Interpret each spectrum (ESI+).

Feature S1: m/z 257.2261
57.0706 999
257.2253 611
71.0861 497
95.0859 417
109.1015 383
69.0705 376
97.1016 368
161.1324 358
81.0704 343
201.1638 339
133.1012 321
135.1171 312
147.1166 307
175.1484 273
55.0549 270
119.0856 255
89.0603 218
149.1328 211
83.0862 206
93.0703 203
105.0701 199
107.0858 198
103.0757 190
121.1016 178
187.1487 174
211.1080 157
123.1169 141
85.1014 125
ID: Mass differences fit C4H8 to 201.1638. Fragments with one fitting formula: 161.1324 C12H17+, 149.1328 C11H17+, 119.0856 C9H11+, 109.1015 C8H13+, 107.0858 C8H11+, 105.0701 C8H9+, 97.1016 C7H13+, 95.0859 C7H11+, 93.0703 C7H9+, 85.1014 C6H13+, 81.0704 C6H9+. It comes off at 15.3 min.

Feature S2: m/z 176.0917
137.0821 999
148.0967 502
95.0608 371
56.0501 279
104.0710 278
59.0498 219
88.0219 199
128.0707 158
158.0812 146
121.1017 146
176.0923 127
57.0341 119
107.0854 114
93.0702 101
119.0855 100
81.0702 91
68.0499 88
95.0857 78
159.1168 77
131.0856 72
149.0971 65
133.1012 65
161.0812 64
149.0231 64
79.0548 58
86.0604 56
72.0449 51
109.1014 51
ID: Composition C7H14NO4+; not identified further. This scan alone may not settle the call. It comes off at 15.4 min.

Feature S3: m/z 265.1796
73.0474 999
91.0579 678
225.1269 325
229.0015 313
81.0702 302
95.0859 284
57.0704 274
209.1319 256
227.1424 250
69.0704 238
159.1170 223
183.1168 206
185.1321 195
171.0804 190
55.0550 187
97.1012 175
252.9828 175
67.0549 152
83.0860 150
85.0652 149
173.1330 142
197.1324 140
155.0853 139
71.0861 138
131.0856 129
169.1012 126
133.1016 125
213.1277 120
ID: Ion formula probably C16H25O3+. Estimated probability 0.61. It comes off at 15.4 min.
Peak assignments: 55.0550: C4H7+; 57.0704: C4H9+; 67.0549: C5H7+ loss of C11H18O3; 69.0704: C5H9+ loss of C11H16O3; 71.0861: C5H11+ loss of C11H14O3; 81.0702: C6H9+ loss of C10H16O3; 83.0860: C6H11+ loss of C10H14O3; 85.0652: C5H9O+ loss of C11H16O2; 95.0859: C7H11+ loss of C9H14O3; 97.1012: C7H13+ loss of C9H12O3; 169.1012: C13H13+ loss of C3H12O3; 183.1168: C14H15+ loss of C2H10O3; 185.1321: C14H17+ loss of C2H8O3; 197.1324: C15H17+ loss of CH8O3; 213.1277: C15H17O+ loss of CH8O2

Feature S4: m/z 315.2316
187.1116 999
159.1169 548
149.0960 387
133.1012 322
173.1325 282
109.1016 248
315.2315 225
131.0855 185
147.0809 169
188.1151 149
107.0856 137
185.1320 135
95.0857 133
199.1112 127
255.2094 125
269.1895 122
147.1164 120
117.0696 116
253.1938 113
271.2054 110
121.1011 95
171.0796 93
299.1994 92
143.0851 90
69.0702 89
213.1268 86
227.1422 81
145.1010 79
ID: Tentatively Methyl dehydroabietate, COC(=O)C1(C)CCCC2(C)c3ccc(C(C)C)cc3CCC12 or a related isomer (C21H30O2, [M+H]+). Class: Prenol lipids. Estimated probability 0.51. It comes off at 15.4 min.
Peak assignments: 69.0702: C5H9+; 95.0857: C7H11+; 107.0856: C8H11+; 109.1016: C8H13+; 117.0696: C9H9+ loss of C12H22O2; 143.0851: C11H11+ loss of C10H20O2; 147.0809: C10H11O+ loss of C11H20O; 149.0960: C10H13O+ loss of C11H18O; 185.1320: C14H17+ loss of C7H14O2; 187.1116: C13H15O+ loss of C8H16O; 199.1112: C14H15O+ loss of C7H16O; 213.1268: C15H17O+ loss of C6H14O; 269.1895: C19H25O+ loss of C2H6O; 271.2054: C19H27O+ loss of C2H4O; 315.2315: precursor
Candidates for C21H30O2 [M+H]+, with the chance of each: Methyl dehydroabietate, COC(=O)C1(C)CCCC2(C)c3ccc(C(C)C)cc3CCC12 27%; Cc1cc2c(cc1C(C)C)CCC1C(C)(C(=O)O)CCCC21C 3%; other 70%

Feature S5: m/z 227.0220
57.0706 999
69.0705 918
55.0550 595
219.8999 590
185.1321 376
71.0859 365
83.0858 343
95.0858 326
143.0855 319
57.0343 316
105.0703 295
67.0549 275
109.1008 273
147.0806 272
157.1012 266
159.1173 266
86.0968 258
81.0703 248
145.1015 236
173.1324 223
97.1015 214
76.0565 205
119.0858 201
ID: Fragments with one fitting formula: 71.0859 C5H11+. It comes off at 15.8 min.

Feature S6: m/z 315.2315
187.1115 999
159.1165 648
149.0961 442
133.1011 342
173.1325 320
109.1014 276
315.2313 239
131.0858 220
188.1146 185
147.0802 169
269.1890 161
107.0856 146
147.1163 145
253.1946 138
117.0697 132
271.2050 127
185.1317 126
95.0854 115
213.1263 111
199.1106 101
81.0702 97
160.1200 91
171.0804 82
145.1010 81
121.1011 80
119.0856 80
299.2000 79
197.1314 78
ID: Tentatively Methyl dehydroabietate, COC(=O)C1(C)CCCC2(C)c3ccc(C(C)C)cc3CCC12 or a related isomer (C21H30O2, [M+H]+). Class: Prenol lipids. Estimated probability 0.51. It comes off at 15.8 min.
Peak assignments: 81.0702: C6H9+; 95.0854: C7H11+; 107.0856: C8H11+; 109.1014: C8H13+; 117.0697: C9H9+ loss of C12H22O2; 119.0856: C9H11+ loss of C12H20O2; 147.0802: C10H11O+ loss of C11H20O; 149.0961: C10H13O+ loss of C11H18O; 171.0804: C12H11O+ loss of C9H20O; 187.1115: C13H15O+ loss of C8H16O; 253.1946: C19H25+ loss of C2H6O2; 315.2313: precursor
Candidates for C21H30O2 [M+H]+, with the chance of each: Methyl dehydroabietate, COC(=O)C1(C)CCCC2(C)c3ccc(C(C)C)cc3CCC12 27%; Cc1cc2c(cc1C(C)C)CCC1C(C)(C(=O)O)CCCC21C 3%; other 70%

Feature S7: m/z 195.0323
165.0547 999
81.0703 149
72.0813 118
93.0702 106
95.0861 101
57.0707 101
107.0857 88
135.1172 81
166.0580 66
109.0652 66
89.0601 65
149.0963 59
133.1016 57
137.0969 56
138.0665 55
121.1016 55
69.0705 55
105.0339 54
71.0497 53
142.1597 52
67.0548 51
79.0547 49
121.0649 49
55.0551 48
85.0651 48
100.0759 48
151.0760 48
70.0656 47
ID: Fragments with one fitting formula: 89.0601 C4H9O2+, 67.0548 C5H7+. It comes off at 15.9 min.

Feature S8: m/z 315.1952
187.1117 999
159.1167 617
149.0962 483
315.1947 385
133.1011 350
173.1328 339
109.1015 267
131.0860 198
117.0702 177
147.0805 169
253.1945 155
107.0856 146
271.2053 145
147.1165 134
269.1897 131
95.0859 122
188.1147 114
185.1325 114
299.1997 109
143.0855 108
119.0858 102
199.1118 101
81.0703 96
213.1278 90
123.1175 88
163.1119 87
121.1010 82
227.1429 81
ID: Tentatively CC(C)c1ccc2c(c1)C(=O)CC1C(C)(C(=O)O)CCCC21C or a related isomer (C20H26O3, [M+H]+). Class: Prenol lipids. Estimated probability 0.55. It comes off at 15.9 min.
Peak assignments: 81.0703: C6H9+; 95.0859: C7H11+; 107.0856: C8H11+; 109.1015: C8H13+; 117.0702: C9H9+ loss of C11H18O3; 119.0858: C9H11+ loss of C11H16O3; 143.0855: C11H11+ loss of C9H16O3; 147.0805: C10H11O+ loss of C10H16O2; 149.0962: C10H13O+ loss of C10H14O2; 163.1119: C11H15O+ loss of C9H12O2; 185.1325: C14H17+ loss of C6H10O3; 187.1117: C13H15O+ loss of C7H12O2; 199.1118: C14H15O+ loss of C6H12O2; 213.1278: C15H17O+ loss of C5H10O2; 227.1429: C16H19O+ loss of C4H8O2; 253.1945: C19H25+ loss of CH2O3; 269.1897: C19H25O+ loss of CH2O2; 271.2053: C19H27O+ loss of CO2; 315.1947: precursor
Candidates for C20H26O3 [M+H]+, with the chance of each: CC(C)c1ccc2c(c1)C(=O)CC1C(C)(C(=O)O)CCCC21C 15%; CC(C)c1ccc2c(c1)C(=O)CC1C(C)(OC=O)CCCC21C 5%; C=C(CO)c1ccc2c(c1)CCC1C(C)(C(=O)O)CCCC21C 5%; other 75%

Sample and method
Source given for the study: environmental samples
Acquired on: Q Exactive HF
Preparation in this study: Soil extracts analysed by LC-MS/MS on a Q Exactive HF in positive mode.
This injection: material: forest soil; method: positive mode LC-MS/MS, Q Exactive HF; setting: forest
Project: Tuebingen Forest Soil Meta-Metabolome
Tags: Soil, Meta-Metabolome
